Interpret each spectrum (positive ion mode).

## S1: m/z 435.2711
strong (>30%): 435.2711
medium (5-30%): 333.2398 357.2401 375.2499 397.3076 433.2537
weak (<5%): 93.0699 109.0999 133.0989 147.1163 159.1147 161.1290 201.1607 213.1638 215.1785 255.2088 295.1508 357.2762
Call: Tentative composition C25H39O6+. A better scan would help confirm this. Estimated probability 0.76. Observed at 5.2 min.
Assigned peaks: 93.0699 C7H9+; 109.0999 C8H13+; 133.0989 C10H13+; 147.1163 C11H15+; 159.1147 C12H15+; 201.1607 C15H21+; 215.1785 C16H23+; 255.2088 C19H27+; 295.1508 C16H23O5+; 333.2398 C21H33O3+; 357.2401 C23H33O3+ (loss of C2H6O3); 357.2762 C24H37O2+ (loss of CH2O4); 375.2499 C23H35O4+ (loss of C2H4O2); 435.2711 C25H39O6+ (precursor)

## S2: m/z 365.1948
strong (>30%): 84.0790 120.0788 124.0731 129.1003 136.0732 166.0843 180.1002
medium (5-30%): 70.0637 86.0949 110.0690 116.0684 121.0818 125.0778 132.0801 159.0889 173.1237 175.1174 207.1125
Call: Small ions: 132.0801 C9H10N+, 116.0684 C5H10NO2+, 86.0949 C5H12N+, 84.0790 C5H10N+, 70.0637 C4H8N+. Often a marker: 86.0949 (leucine or isoleucine immonium), 84.0790 (lysine or pipecolate immonium), 70.0637 (proline immonium); isomers are possible. Observed at 2.8 min.

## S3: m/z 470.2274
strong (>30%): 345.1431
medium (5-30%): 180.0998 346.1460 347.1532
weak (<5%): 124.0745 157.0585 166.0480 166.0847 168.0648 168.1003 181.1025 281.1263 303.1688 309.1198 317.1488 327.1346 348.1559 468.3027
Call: Candidate ion formulas, none certain: C25H32N3O6+ (92% of fragment height). Observed at 3.7 min.

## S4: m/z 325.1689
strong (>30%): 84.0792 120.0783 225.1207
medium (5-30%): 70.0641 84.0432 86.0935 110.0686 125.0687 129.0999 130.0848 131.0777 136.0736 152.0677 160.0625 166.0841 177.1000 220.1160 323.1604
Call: Small ions: 84.0792 C5H10N+, 84.0432 C4H6NO+, 70.0641 C4H8N+. Often a marker: 84.0792 (lysine or pipecolate immonium), 84.0432 (glutamate or glutamine fragment); isomers are possible. Observed at 1.2 min.

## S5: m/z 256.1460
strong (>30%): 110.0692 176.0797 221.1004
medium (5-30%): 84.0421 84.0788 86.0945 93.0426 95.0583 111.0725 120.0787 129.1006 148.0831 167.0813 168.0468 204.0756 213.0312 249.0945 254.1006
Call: Small ions: 86.0945 C5H12N+, 84.0788 C5H10N+. Often a marker: 86.0945 (leucine or isoleucine immonium); isomers are possible. Observed at 2.4 min.

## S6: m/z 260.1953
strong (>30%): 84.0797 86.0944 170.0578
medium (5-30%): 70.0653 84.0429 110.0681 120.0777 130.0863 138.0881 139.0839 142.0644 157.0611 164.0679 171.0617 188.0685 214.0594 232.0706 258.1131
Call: Small ions: 86.0944 C5H12N+, 84.0797 C5H10N+, 70.0653 C4H8N+. Often a marker: 86.0944 (leucine or isoleucine immonium), 84.0797 (lysine or pipecolate immonium); isomers are possible. Observed at 1.4 min.

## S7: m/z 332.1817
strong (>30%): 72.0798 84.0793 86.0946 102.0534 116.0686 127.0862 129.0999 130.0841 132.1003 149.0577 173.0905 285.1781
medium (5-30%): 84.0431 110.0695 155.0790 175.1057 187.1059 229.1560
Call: C14H26N3O6+; most likely C14H25N3O6 as [M+H]+. No structure assigned. A better scan would help confirm this. Estimated probability 0.90. Observed at 1.1 min.
Assigned peaks: 72.0798 C4H10N+; 84.0431 C4H6NO+; 84.0793 C5H10N+; 86.0946 C5H12N+; 102.0534 C4H8NO2+; 110.0695 C5H8N3+; 116.0686 C5H10NO2+; 127.0862 C6H11N2O+; 129.0999 C6H13N2O+; 130.0841 C6H12NO2+; 132.1003 C6H14NO2+; 149.0577 C9H9O2+; 155.0790 C7H11N2O2+; 173.0905 C7H13N2O3+; 175.1057 C7H15N2O3+; 187.1059 C8H15N2O3+

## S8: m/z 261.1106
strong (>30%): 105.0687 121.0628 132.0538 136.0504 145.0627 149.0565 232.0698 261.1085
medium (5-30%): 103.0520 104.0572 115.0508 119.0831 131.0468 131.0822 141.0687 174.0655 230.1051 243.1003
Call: C15H17O4+; most likely C15H16O4 as [M+H]+. No structure assigned. Estimated probability 0.73. Observed at 3.7 min.
Assigned peaks: 103.0520 C8H7+; 105.0687 C8H9+; 119.0831 C9H11+; 121.0628 C8H9O+; 131.0468 C9H7O+; 141.0687 C11H9+; 145.0627 C10H9O+; 243.1003 C15H15O3+ (loss of H2O); 261.1085 C15H17O4+ (precursor)

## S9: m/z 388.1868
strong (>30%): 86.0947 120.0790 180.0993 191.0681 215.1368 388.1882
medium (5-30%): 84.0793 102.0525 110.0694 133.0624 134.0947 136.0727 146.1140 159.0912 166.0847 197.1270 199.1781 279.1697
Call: Small ions: 134.0947 C9H12N+, 102.0525 C4H8NO2+, 86.0947 C5H12N+, 84.0793 C5H10N+. Often a marker: 86.0947 (leucine or isoleucine immonium), 84.0793 (lysine or pipecolate immonium); isomers are possible. Candidate ion formulas, none certain: C20H26N3O5+ (93% of fragment height); C17H30N3O5S+ (93% of fragment height). Observed at 3.3 min.

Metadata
Species: Homo sapiens
Acquired on: maXis
Study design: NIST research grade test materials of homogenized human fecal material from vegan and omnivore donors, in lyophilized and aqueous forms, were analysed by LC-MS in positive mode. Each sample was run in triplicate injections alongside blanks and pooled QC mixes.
Sample: material: homogenized human fecal material; method: positive polarity, maXis Q-TOF
Project: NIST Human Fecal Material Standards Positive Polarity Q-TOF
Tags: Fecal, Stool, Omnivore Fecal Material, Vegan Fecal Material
